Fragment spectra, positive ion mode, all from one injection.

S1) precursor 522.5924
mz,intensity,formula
522.5955,100,C36H76N+ (precursor)
298.3452,3,C20H44N+
286.3134,2,
242.2843,2,C16H36N+
72.0934,1,
477.2091,1,
265.9619,1,
510.2732,1,
Assignment: Ion formula probably C36H76N+. Retention time: 3.7 min.

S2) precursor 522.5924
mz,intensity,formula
522.5946,100,C36H76N+ (precursor)
57.0696,14,C4H9+
298.3470,11,C20H44N+
71.0833,9,
270.3152,8,C18H40N+
241.2731,3,
58.0663,3,C3H8N+
256.2591,2,
85.1008,2,C6H13+
325.3302,2,
88.0770,2,
299.3528,2,
283.2665,2,
271.3140,2,
296.3215,1,
272.3164,1,
87.0221,1,
377.7081,1,
258.2751,1,
286.3080,1,
129.9854,1,
269.2534,1,
230.2469,1,
60.0430,1,
284.3355,1,
240.2724,1,
284.2966,1,
298.6823,1,
Assignment: Ion formula probably C36H76N+. This scan alone may not settle the call. Retention time: 3.7 min.

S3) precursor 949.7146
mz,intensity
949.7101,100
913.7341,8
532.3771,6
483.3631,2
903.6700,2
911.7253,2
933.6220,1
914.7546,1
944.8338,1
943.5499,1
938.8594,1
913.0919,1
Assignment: Losses from the precursor: HCl to 913.7341, C2H6O to 903.6700. No confident formula. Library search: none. Retention time: 3.7 min.

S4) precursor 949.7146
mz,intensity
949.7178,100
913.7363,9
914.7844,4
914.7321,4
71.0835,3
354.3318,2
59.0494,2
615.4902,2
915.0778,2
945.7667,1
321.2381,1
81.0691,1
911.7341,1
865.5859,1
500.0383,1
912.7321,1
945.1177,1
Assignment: Losses from the precursor: HCl to 913.7363. Fragments with one fitting formula: 59.0494 C3H7O+. No confident formula. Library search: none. Retention time: 3.6 min.

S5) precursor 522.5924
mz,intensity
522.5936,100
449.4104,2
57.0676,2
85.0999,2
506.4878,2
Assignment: Ion formula probably C36H76N+. Retention time: 3.6 min.

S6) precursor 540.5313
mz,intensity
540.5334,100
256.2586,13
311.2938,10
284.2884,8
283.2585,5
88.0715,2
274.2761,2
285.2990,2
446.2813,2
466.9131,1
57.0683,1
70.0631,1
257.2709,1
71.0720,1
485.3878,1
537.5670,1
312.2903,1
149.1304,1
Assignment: The ion is C34H70NO3+. This scan alone may not settle the call. Retention time: 3.6 min.

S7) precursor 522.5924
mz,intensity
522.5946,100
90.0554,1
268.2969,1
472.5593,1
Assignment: Ion formula probably C36H76N+. This scan alone may not settle the call. Retention time: 3.6 min.

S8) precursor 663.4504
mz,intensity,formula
663.4559,100,C42H64O4P+ (precursor)
607.3895,10,C38H56O4P+ (C4H8 lost)
608.3956,5,
551.3300,3,C34H48O4P+ (C8H16 lost)
495.2593,2,C30H40O4P+ (C12H24 lost)
552.3260,1,
439.2065,1,
57.0720,1,
383.1341,1,
Assignment: [M+H]+ of C42H63O4P, probably Tris(2,4-di-tert-butylphenyl)phosphate, CC(C)(C)c1ccc(OP(=O)(Oc2ccc(C(C)(C)C)cc2C(C)(C)C)Oc2ccc(C(C)(C)C)cc2C(C)(C)C)c(C(C)(C)C)c1. Class: Organic phosphoric acids and derivatives. Retention time: 3.7 min.
Possible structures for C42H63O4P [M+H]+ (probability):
- Tris(2,4-di-tert-butylphenyl)phosphate, CC(C)(C)c1ccc(OP(=O)(Oc2ccc(C(C)(C)C)cc2C(C)(C)C)Oc2ccc(C(C)(C)C)cc2C(C)(C)C)c(C(C)(C)C)c1 88%
- none of these 12%

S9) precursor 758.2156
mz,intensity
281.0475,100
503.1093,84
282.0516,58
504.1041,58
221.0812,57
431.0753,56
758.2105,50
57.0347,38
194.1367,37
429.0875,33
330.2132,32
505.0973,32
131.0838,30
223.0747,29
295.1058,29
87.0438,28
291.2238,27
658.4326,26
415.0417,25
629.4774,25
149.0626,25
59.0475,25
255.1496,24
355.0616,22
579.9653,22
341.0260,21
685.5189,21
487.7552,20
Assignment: Reads as siloxane background ion. This scan alone may not settle the call. Retention time: 3.6 min.

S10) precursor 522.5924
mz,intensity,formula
522.5942,100,C36H76N+ (precursor)
57.0690,23,C4H9+
270.3112,17,
71.0851,9,C5H11+
85.1018,8,C6H13+
58.0639,8,C3H8N+
298.3432,7,C20H44N+
299.3428,4,
286.3110,4,
299.3570,3,
229.0936,3,
185.0325,3,
269.2476,3,
271.3171,3,
296.3280,3,C20H42N+
263.1394,2,
287.3134,2,
111.1163,2,C8H15+
268.2675,2,
240.2638,2,
268.2958,2,
297.2721,1,
299.8189,1,
258.2892,1,
133.0782,1,
84.0762,1,
272.0714,1,
88.0755,1,
Assignment: Ion formula probably C36H76N+. This scan alone may not settle the call. Retention time: 3.7 min.

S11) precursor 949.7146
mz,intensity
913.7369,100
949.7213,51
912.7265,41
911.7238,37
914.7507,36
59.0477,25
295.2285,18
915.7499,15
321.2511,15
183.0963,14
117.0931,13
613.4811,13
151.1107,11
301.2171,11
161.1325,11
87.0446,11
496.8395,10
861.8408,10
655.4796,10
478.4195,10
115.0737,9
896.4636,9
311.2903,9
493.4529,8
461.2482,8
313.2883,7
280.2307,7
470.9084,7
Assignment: Losses from the precursor: HCl to 913.7369. Fragments with one fitting formula: 161.1325 C12H17+, 87.0446 C4H7O2+, 59.0477 C3H7O+. No confident formula. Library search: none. Retention time: 3.7 min.

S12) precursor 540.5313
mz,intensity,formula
540.5324,100,C34H70NO3+ (precursor)
256.2610,14,C16H34NO+
283.2603,14,C18H35O2+
311.2939,10,C20H39O2+
284.2946,9,C18H38NO+
88.0767,5,C4H10NO+
257.2646,3,
88.0200,2,
71.0832,2,
285.2937,2,
107.0821,2,
73.0273,2,C3H5O2+
57.0681,2,C4H9+
103.0947,2,
312.3086,1,
69.0687,1,C5H9+
284.2646,1,
523.4072,1,
495.8020,1,
311.6803,1,
469.2048,1,
538.6900,1,
537.1228,1,
Assignment: The ion is C34H70NO3+. This scan alone may not settle the call. Retention time: 3.7 min.

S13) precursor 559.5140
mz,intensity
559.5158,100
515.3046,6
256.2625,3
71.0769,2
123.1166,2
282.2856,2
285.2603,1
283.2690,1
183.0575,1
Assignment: The ion is C34H68N2NaO2+. Another ion of the same compound would help confirm this. Retention time: 3.7 min.

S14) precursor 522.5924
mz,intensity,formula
522.5963,100,C36H76N+ (precursor)
57.0703,16,C4H9+
270.3111,15,
71.0840,14,C5H11+
298.3460,13,C20H44N+
58.0639,5,C3H8N+
271.3134,5,
286.3062,4,
508.4782,3,
85.0988,3,
205.0419,2,
272.3281,2,
107.9650,2,
83.0803,2,
72.0867,2,
212.2338,2,
282.2759,1,
256.2566,1,
258.2811,1,
97.0118,1,
299.3503,1,
83.0519,1,
270.1801,1,
297.2675,1,
73.0259,1,
241.2687,1,
257.2661,1,
284.3018,1,
Assignment: Ion formula probably C36H76N+. This scan alone may not settle the call. Retention time: 3.6 min.

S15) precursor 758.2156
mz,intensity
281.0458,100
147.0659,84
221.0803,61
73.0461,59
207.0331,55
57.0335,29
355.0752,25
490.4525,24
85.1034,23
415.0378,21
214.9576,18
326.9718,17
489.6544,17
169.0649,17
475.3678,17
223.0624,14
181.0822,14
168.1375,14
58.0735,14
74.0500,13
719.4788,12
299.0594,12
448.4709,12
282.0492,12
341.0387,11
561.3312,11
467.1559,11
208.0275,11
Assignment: Reads as siloxane background ion. This scan alone may not settle the call. Retention time: 3.6 min.

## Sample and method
Organism or sample type: Antarctic bacteria
Instrument: Agilent QTOF
Preparation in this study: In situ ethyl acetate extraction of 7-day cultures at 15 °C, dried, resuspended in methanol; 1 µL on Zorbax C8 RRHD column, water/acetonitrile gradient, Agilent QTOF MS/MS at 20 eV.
Treatment: sodium nitroprusside (SNP)
Medium: YES
Title: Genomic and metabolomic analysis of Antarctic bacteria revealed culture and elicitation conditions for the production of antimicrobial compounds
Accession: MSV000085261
